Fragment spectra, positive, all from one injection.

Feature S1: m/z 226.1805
(81.0702 19) C6H9+
(83.0858 22) C6H11+
(84.9599 53)
(93.0701 11) C7H9+
(95.0856 21) C7H11+
(97.1013 13) C7H13+
(102.9705 11)
(107.0856 21) C8H11+
(121.1013 16) C9H13+
(124.1123 10) C8H14N+
(143.9969 30)
(161.9698 6)
(162.0076 82)
(163.1482 33) C12H19+ (CH5NO2 lost)
(173.1326 7) C13H17+ (2 H2O + NH3 lost)
(180.0182 8)
(180.1748 75) C12H22N+ (CH2O2 lost)
(181.1589 11) C12H21O+ (CH3NO lost)
(185.0234 7)
(198.1858 10) C12H24NO+ (CO lost)
(208.1695 8) C13H22NO+ (H2O lost)
(226.1805 100) C13H24NO2+ (precursor)
Which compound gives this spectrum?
Tentative composition C13H24NO2+. Confidence 0.80. Eluted at 3.6 min.

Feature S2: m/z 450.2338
(83.0493 5) C5H7O+
(111.0441 14) C6H7O2+
(127.0756 3)
(129.0549 3)
(155.0704 100) C8H11O3+
(173.0810 24) C8H13O4+
(217.1072 14) C10H17O5+
(389.1812 13) C18H29O9+ (C2H7NO lost)
(433.2072 95) C20H33O10+ (NH3 lost)
What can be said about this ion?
[M+NH4]+ of C20H32O10, probably 1,4,7,14,17,20-hexaoxacyclohexacosane-8,13,21,26-tetrone, O=C1CCCCC(=O)OCCOCCOC(=O)CCCCC(=O)OCCOCCO1. Class: Carboxylic acids and derivatives. Confidence 0.73. Eluted at 3.7 min.
Possible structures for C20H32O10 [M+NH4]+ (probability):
- 1,4,7,14,17,20-hexaoxacyclohexacosane-8,13,21,26-tetrone, O=C1CCCCC(=O)OCCOCCOC(=O)CCCCC(=O)OCCOCCO1 (0.73)
- none of these (0.27)

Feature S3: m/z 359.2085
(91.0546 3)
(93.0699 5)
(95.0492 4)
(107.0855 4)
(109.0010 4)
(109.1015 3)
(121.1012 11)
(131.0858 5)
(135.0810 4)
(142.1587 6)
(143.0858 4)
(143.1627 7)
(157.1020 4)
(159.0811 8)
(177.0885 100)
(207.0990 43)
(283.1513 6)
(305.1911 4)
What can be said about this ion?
Fragments with one fitting formula: 142.1587 C9H20N+, 121.1012 C9H13+, 93.0699 C7H9+. Eluted at 3.7 min.

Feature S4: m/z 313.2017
(84.9600 8)
(115.0754 17) C6H11O2+
(123.0805 11) C8H11O+
(149.0961 8) C10H13O+
(151.0756 54) C9H11O2+
(175.0753 9)
(177.0884 20)
(189.1272 17)
(192.9112 11)
(193.0860 43)
(207.1006 10)
(207.1380 43) C13H19O2+
(213.1281 17) C15H17O+
(221.1539 16) C14H21O2+ (C3H8O3 lost)
(231.1388 27) C15H19O2+ (C2H10O3 lost)
(248.9007 24)
(249.1490 100) C15H21O3+ (C2H8O2 lost)
(263.1650 10) C16H23O3+ (CH6O2 lost)
(266.9111 12)
(281.1754 28) C16H25O4+ (CH4O lost)
(295.1900 17) C17H27O4+ (H2O lost)
(313.2037 44) C17H29O5+ (precursor)
Annotation?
C17H29O5+; most likely C17H28O5 as [M+H]+. No structure assigned. Confidence 0.81. Eluted at 3.7 min.
Possible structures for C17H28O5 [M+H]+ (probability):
- Arteether, CCOC1OC2OC3(C)CCC4C(C)CCC(C1C)C24OO3 (0.11)
- methyl 9-(2-methoxy-3,4-dimethyl-5-oxofuran-2-yl)nonanoate, COC(=O)CCCCCCCCC1(OC)OC(=O)C(C)=C1C (0.10)
- none of these (0.79)

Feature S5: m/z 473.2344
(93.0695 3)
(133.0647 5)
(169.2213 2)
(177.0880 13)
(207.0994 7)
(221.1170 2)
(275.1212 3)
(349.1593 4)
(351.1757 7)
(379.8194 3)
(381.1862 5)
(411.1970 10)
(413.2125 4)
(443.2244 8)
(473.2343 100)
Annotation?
Neutral losses: CH2O to 443.2244, C2H4O2 to 413.2125. Fragments with one fitting formula: 93.0695 C7H9+. Eluted at 3.7 min.

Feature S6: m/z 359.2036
(81.0703 5) C6H9+
(90.9768 5)
(91.0540 7) C7H7+
(93.0697 5) C7H9+
(113.0636 4)
(121.1012 9) C9H13+
(123.0808 6) C8H11O+
(131.0855 6) C10H11+
(147.0806 5) C10H11O+
(149.0966 4) C10H13O+
(151.0753 5) C9H11O2+
(159.0804 4)
(177.0886 100) C7H9N6+
(179.1604 4)
(207.0994 36)
(269.0817 4)
(283.1516 7) C11H19N6O3+ (C3H8O2 lost)
(299.1395 11)
(323.2213 10)
What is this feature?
[M+H-H2O]+ of C14H28N6O6; a weak lead is COCN(CO)c1nc(N(COC)COC)nc(N(COC)COC)n1 or something close to it. Confidence 0.51. Eluted at 3.7 min.
Possible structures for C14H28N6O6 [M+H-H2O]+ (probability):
- COCN(CO)c1nc(N(COC)COC)nc(N(COC)COC)n1 (0.34)
- none of these (0.66)

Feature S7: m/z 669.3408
(163.0726 3)
(177.0888 9)
(185.0553 4)
(207.0994 6)
(217.0814 10)
(249.1082 6)
(261.1072 13)
(263.1226 6)
(293.1336 83)
(337.1596 59)
(369.1858 29)
(575.2768 13)
(607.3043 100)
(639.3309 46) C23H44N12NaO8+ (CH2O lost)
What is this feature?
Tentative composition C24H46N12NaO9+. Confidence 0.68. Eluted at 3.8 min.
Possible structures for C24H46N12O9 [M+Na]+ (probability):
- COCN(COC)c1nc(NCOCNc2nc(N(COC)COC)nc(N(COC)COC)n2)nc(N(COC)COC)n1 (0.18)
- none of these (0.82)

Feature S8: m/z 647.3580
(163.0729 81) C6H7N6+
(165.0886 5) C6H9N6+
(177.0885 100) C7H9N6+
(195.0992 15) C7H11N6O+
(207.0992 86) C8H11N6O+
(209.1150 7) C8H13N6O+
(223.1298 3)
(225.1100 21) C8H13N6O2+
(237.1100 5) C9H13N6O2+
(239.1255 40) C9H15N6O2+
(253.1410 16)
(269.1366 8) C10H17N6O3+
(271.1525 3)
(283.1520 45) C11H19N6O3+
(285.1684 3)
(301.1617 10)
(315.1771 6)
(329.1948 4)
(377.2153 3)
(521.2703 13) C19H37N8O9+
(553.2946 4)
Best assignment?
Tentative composition C24H47N12O9+. Confidence 0.54. Eluted at 3.8 min.
Possible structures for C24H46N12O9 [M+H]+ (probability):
- COCN(COC)c1nc(NCOCNc2nc(N(COC)COC)nc(N(COC)COC)n2)nc(N(COC)COC)n1 (0.33)
- none of these (0.67)

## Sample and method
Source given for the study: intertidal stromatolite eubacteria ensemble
Acquired on: Q Exactive
Preparation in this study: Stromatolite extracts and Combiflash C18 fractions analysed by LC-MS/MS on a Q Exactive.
Setting: intertidal pool
Data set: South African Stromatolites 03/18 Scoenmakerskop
